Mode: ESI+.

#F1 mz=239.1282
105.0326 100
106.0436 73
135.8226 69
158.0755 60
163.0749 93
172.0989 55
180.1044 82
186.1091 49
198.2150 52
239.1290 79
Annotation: Best ion formula, uncertain: C13H19O4+. This scan alone may not settle the call. Retention time: 7.3 min.

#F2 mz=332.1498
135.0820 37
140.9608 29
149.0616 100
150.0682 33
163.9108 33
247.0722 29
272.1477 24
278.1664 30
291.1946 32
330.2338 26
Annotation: Best ion formula, uncertain: C18H22NO5+. This scan alone may not settle the call. Some main peaks are unassigned, so the spectrum may be mixed. Retention time: 8.0 min.

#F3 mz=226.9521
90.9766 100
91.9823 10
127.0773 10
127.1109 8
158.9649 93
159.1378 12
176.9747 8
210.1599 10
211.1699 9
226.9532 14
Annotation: Probably not a sample metabolite as such: salt cluster ion, C3HO4F3Na3+. Retention time: 7.6 min.

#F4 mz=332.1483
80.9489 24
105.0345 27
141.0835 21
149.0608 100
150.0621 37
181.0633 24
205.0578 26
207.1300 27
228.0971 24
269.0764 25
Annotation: Best ion formula, uncertain: C18H22NO5+. This scan alone may not settle the call. Retention time: 7.8 min.

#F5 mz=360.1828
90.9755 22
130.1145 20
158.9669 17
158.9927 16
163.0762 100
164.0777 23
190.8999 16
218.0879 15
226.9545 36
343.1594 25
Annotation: Best ion formula, uncertain: C20H26NO5+. This scan alone may not settle the call. Retention time: 7.7 min.

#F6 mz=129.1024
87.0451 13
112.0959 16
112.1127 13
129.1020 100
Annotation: Likely formula C6H12N2O ([M+H]+, ion C6H13N2O+). Retention time: 7.7 min.

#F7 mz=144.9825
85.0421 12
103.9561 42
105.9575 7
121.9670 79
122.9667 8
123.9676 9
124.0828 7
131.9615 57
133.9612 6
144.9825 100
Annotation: Likely inorganic or metal-containing ion. Retention time: 7.6 min.

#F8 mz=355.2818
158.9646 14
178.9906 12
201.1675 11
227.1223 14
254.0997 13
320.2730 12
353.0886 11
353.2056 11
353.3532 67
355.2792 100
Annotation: Best ion formula, uncertain: C19H40NaO4+. This ion alone may not settle the call. Some main peaks are unassigned, so the spectrum may be mixed. Retention time: 7.2 min.

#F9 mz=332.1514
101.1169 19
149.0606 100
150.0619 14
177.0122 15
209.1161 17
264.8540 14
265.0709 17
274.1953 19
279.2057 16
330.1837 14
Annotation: Best ion formula, uncertain: C18H22NO5+. This scan alone may not settle the call. Retention time: 7.7 min.

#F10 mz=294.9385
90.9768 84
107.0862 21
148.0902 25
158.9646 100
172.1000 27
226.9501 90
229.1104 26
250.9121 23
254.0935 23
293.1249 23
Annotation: Unknown. Retention time: 7.6 min.

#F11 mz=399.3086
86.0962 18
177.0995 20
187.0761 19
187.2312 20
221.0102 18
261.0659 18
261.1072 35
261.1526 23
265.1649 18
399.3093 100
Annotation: Fragments with one fitting formula: 86.0962 C5H12N+. Commonly read as 86.0962 (leucine or isoleucine immonium), though other structures fit. Retention time: 7.8 min.

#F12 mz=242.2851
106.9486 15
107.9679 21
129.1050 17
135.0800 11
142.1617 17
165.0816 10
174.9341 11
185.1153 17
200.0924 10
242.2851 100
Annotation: Best ion formula, uncertain: C16H36N+. Retention time: 7.7 min.

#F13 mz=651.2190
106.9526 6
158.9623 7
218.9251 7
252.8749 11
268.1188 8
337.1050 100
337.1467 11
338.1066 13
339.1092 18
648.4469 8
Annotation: Best ion formula, uncertain: C36H36NaO10+. This ion alone may not settle the call. Retention time: 7.4 min.

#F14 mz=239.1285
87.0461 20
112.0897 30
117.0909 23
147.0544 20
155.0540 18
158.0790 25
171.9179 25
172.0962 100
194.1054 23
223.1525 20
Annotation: Best ion formula, uncertain: C13H19O4+. This scan alone may not settle the call. Some main peaks are unassigned, so the spectrum may be mixed. Retention time: 7.5 min.

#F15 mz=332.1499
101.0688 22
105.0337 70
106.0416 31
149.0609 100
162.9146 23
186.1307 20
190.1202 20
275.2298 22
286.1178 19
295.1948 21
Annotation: Best ion formula, uncertain: C18H22NO5+. Retention time: 7.4 min.
Peaks:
- 149.0609 C9H9O2+
- 105.0337 C7H5O+
Ranked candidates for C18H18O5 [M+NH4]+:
- 0.30 Diethylene glycol dibenzoate, O=C(OCCOCCOC(=O)c1ccccc1)c1ccccc1
- 0.70 other

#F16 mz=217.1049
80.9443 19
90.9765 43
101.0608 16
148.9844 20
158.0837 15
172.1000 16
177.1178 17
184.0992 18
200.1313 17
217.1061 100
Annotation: Not annotated. Retention time: 7.9 min.

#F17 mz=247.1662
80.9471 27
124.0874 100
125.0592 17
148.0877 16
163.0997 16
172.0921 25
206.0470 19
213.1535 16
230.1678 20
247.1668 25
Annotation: Possibly a dimer of the ion at 124.0874. Candidate ion formulas, none certain: C11H23N2O4+ (48% of fragment height). Retention time: 8.0 min.

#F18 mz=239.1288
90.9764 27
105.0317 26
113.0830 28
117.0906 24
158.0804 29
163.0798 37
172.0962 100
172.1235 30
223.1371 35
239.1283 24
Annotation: Best ion formula, uncertain: C13H19O4+. This scan alone may not settle the call. Some main peaks are unassigned, so the spectrum may be mixed. Retention time: 7.4 min.

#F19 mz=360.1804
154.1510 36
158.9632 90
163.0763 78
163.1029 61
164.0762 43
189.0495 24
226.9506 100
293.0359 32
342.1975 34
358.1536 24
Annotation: Best ion formula, uncertain: C20H26NO5+. This scan alone may not settle the call. Some main peaks are unassigned, so the spectrum may be mixed. Retention time: 7.6 min.

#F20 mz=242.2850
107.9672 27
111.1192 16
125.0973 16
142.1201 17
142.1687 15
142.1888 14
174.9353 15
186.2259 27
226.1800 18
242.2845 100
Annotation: Best ion formula, uncertain: C16H36N+. This scan alone may not settle the call. Some main peaks are unassigned, so the spectrum may be mixed. Retention time: 7.5 min.

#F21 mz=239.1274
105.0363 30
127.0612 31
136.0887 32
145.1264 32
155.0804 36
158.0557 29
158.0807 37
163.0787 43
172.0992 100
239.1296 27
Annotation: Best ion formula, uncertain: C13H19O4+. This scan alone may not settle the call. Some main peaks are unassigned, so the spectrum may be mixed. Retention time: 7.1 min.

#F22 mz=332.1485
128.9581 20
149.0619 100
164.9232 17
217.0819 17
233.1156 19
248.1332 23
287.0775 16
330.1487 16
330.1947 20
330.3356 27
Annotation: Best ion formula, uncertain: C18H22NO5+. This scan alone may not settle the call. Some main peaks are unassigned, so the spectrum may be mixed. Retention time: 7.8 min.

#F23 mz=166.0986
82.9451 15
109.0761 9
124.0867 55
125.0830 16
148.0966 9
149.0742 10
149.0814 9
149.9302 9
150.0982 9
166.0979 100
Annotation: The ion is C8H12N3O+. This scan alone may not settle the call. Retention time: 7.0 min.

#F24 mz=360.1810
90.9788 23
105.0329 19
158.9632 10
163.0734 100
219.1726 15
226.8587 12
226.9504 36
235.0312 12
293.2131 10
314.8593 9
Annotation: Best ion formula, uncertain: C20H26NO5+. This scan alone may not settle the call. Some main peaks are unassigned, so the spectrum may be mixed. Retention time: 7.3 min.

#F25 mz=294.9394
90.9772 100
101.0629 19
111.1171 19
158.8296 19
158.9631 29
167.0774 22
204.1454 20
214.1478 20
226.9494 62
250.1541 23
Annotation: Unknown. Retention time: 7.4 min.

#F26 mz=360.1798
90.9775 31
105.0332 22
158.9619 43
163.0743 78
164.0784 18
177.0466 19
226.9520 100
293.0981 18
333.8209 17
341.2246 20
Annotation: Best ion formula, uncertain: C20H26NO5+. This scan alone may not settle the call. Some main peaks are unassigned, so the spectrum may be mixed. Retention time: 7.7 min.

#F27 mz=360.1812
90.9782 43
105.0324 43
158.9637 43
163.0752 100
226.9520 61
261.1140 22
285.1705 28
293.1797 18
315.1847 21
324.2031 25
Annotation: Best ion formula, uncertain: C20H26NO5+. Some main peaks are unassigned, so the spectrum may be mixed. Retention time: 7.7 min.

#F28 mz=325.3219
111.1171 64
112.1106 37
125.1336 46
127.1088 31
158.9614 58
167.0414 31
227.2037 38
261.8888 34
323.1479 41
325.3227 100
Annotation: Fragments with one fitting formula: 125.1336 C9H17+, 111.1171 C8H15+. Retention time: 7.2 min.

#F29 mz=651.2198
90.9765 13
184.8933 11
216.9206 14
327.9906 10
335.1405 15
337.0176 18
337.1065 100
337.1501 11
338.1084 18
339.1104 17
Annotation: Tentatively Diethylene glycol dibenzoate, O=C(OCCOCCOC(=O)c1ccccc1)c1ccccc1 (C18H18O5, [2M+Na]+). This ion alone may not settle the call. Retention time: 7.2 min.

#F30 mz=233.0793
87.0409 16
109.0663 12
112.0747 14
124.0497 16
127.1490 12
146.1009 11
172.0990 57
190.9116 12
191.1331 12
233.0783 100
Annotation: Fragments with one fitting formula: 109.0663 C7H9O+. Retention time: 7.4 min.

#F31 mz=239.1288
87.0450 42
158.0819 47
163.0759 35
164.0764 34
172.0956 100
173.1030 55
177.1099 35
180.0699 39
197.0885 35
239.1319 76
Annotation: Fragments with one fitting formula: 87.0450 C4H7O2+. Retention time: 7.4 min.

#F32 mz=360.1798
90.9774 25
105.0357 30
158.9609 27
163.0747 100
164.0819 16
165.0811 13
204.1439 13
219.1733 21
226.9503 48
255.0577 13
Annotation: Best ion formula, uncertain: C20H26NO5+. This scan alone may not settle the call. Some main peaks are unassigned, so the spectrum may be mixed. Retention time: 7.8 min.

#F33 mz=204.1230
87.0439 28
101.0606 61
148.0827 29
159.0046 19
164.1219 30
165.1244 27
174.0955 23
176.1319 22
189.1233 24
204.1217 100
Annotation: Best ion formula, uncertain: C9H18NO4+. Retention time: 7.1 min.

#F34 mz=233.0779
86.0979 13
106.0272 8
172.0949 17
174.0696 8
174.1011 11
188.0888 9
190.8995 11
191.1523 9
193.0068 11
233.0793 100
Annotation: No annotation. Retention time: 7.3 min.

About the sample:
Organism or sample type: Homo sapiens
Instrument: maXis (Bruker Daltonics maXis series)
Preparation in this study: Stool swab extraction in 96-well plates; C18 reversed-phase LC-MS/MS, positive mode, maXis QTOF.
Material: human stool
Study: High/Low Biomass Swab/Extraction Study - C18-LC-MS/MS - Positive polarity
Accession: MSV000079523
